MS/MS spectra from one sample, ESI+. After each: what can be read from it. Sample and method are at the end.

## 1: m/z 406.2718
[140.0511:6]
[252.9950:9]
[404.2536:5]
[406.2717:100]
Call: The ion is C25H37NNaO2+. This ion alone may not settle the call. RT = 410 s

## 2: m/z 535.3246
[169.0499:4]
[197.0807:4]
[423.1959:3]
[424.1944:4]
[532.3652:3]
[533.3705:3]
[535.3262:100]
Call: Assigned ions: 423.1959 C20H32NaO8+, 197.0807 C10H13O4+, 169.0499 C8H9O4+. Tentative composition C28H48NaO8+. Confidence 0.71. RT = 408 s

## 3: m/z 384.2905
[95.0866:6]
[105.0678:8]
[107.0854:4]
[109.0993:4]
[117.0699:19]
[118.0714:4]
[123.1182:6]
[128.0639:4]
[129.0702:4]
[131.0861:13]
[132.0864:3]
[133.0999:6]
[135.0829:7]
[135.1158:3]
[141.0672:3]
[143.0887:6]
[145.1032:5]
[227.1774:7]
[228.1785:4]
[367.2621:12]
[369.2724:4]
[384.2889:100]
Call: Precursor loses NH3 to 367.2621. The ion is C25H38NO2+. RT = 410 s

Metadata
Species: Cyanobacteria
Mass spectrometer: maXis
Data set: Cyanobacteria Plate 32 33 34
Accession: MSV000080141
